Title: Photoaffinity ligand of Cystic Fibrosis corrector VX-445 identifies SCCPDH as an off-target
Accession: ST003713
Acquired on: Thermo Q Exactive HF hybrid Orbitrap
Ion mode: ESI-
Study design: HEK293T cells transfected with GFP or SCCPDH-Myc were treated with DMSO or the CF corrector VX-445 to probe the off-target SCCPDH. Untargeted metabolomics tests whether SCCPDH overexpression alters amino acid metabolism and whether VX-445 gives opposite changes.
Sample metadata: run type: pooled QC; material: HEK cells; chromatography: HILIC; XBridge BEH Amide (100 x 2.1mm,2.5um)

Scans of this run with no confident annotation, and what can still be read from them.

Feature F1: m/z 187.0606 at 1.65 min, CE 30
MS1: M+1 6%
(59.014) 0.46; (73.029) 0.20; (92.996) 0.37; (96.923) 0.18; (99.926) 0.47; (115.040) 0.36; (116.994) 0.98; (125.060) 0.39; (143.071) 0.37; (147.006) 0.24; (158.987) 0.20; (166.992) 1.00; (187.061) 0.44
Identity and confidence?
Likely formula C8H12O5 ([M-H]-, ion C8H11O5-).

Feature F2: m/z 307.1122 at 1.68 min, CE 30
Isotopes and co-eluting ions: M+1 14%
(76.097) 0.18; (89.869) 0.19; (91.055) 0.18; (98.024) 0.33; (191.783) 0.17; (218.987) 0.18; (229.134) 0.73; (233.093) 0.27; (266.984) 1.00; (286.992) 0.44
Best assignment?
Composition C15H19N2O3S-; not identified further. Some main peaks are unassigned, so the spectrum may be mixed.

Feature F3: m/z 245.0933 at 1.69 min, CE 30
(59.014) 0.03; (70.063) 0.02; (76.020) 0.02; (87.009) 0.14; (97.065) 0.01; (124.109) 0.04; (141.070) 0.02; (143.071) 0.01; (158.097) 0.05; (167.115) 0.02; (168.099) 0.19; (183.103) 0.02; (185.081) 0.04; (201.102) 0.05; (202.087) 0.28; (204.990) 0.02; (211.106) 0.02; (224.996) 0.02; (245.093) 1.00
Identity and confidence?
Likely formula C13H14N2O3 ([M-H]-, ion C13H13N2O3-). Estimated probability 0.80.
Peak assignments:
  m/z 59.014 C2H3O2-
  m/z 87.009 C3H3O3-
  m/z 97.065 C6H9O-
  m/z 141.070 C11H9-
  m/z 158.097 C11H12N- loss of C2HNO3
  m/z 201.102 C12H13N2O- loss of CO2
  m/z 202.087 C12H12NO2- loss of HNCO
  m/z 245.093 C13H13N2O3- precursor

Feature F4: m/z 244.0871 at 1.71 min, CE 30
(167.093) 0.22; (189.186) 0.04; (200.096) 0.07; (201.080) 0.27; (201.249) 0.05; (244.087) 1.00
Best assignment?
Precursor loses HNCO to 201.080, CO2 to 200.096. No confident formula. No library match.

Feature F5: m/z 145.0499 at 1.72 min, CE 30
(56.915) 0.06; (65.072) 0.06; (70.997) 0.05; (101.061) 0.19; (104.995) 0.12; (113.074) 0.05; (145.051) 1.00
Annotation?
Tentative composition C6H9O4-. The spectrum may be mixed.

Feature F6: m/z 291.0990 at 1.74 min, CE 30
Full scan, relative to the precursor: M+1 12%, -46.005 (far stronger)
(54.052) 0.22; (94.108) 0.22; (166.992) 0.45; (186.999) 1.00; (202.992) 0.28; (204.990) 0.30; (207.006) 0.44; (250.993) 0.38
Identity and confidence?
Tentative composition C14H15N2O5-. Another ion of the same compound would help confirm this. Some main peaks are unassigned, so the spectrum may be mixed.

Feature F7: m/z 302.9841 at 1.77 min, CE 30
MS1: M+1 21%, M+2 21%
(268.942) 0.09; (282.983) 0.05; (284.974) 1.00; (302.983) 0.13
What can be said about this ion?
Reads as inorganic or metal-containing ion. Estimated probability 0.80.

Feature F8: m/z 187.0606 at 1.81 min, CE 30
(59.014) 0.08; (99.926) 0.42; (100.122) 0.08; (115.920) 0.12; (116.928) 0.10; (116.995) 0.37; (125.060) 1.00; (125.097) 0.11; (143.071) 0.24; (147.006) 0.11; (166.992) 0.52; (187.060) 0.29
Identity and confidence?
Likely formula C8H12O5 ([M-H]-, ion C8H11O5-). The spectrum may be mixed.

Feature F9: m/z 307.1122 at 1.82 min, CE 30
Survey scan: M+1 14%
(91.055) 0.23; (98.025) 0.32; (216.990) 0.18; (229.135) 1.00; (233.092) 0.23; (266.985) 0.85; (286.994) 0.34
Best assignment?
[M-H]- of C15H20N2O3S; best candidate, uncertain: benzylpenilloic acid, CC1(C)SC(CNC(=O)Cc2ccccc2)NC1C(=O)O. Likely class: Carboxylic acids and derivatives. Estimated probability 0.70.
Peak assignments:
  m/z 91.055 C7H7-
  m/z 98.025 C4H4NO2-
  m/z 229.135 C14H17N2O- loss of CH2O2S
  m/z 233.092 C12H13N2O3- loss of C3H6S
Possible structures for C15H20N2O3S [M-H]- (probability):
  benzylpenilloic acid, CC1(C)SC(CNC(=O)Cc2ccccc2)NC1C(=O)O, p=0.70
  something else, p=0.30

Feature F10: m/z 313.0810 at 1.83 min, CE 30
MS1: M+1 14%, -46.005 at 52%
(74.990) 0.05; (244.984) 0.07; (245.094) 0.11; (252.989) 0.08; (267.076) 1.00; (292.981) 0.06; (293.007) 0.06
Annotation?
Tentative composition C14H14N2NaO5-. Another ion of the same compound would help confirm this. Estimated probability 0.79.
Peak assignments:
  m/z 245.094 C13H13N2O3- loss of CHNaO2
  m/z 267.076 C13H12N2NaO3- loss of CH2O2

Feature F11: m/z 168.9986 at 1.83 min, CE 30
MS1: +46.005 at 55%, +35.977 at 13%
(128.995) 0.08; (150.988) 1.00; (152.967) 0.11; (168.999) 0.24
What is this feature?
Precursor loses H2O to 150.988. Ranked ion formulas (unconfirmed): C4H9O3S2- 0.56. The first would be C4H10O3S2 as [M-H]-. Assuming C4H9O3S2-: main product ions: 152.967 C3H5O3S2-, 150.988 C4H7O2S2-. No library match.

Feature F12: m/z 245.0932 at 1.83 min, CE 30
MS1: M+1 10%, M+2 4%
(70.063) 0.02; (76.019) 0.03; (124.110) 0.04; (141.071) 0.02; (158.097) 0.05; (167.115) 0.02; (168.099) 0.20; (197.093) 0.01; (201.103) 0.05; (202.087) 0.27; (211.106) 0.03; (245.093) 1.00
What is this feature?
Likely formula C13H14N2O3 ([M-H]-, ion C13H13N2O3-). Estimated probability 0.82.
Peak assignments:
  m/z 141.071 C11H9-
  m/z 158.097 C11H12N- loss of C2HNO3
  m/z 201.103 C12H13N2O- loss of CO2
  m/z 202.087 C12H12NO2- loss of HNCO
  m/z 245.093 C13H13N2O3- precursor

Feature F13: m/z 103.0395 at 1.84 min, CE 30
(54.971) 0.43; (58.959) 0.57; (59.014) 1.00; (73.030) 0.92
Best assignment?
Tentative composition C4H7O3-. Estimated probability 0.86.
Peak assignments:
  m/z 59.014 C2H3O2- loss of C2H4O
  m/z 73.030 C3H5O2- loss of CH2O

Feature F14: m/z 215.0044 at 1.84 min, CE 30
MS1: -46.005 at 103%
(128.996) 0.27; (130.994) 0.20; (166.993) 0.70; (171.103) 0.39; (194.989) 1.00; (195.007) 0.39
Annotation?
Reads as inorganic or metal-containing ion. A better scan would help confirm this. Estimated probability 0.78.

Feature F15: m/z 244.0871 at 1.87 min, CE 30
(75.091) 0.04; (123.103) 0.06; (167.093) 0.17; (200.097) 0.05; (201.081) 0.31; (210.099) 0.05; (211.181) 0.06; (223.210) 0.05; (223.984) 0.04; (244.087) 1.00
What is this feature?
Precursor loses H2S to 210.099, HNCO to 201.081, CO2 to 200.097. No confident formula. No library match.

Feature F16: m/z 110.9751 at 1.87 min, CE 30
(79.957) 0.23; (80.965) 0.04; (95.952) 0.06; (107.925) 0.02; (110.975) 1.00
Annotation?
Likely Methyl bisulfate, COS(=O)(=O)O (CH4O4S, [M-H]-). Likely class: Organic sulfuric acids and derivatives. Estimated probability 0.81.
Peak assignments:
  m/z 80.965 HO3S- loss of CH2O
  m/z 110.975 CH3O4S- precursor
Possible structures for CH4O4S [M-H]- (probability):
  Methyl bisulfate, COS(=O)(=O)O, p=0.81
  something else, p=0.19
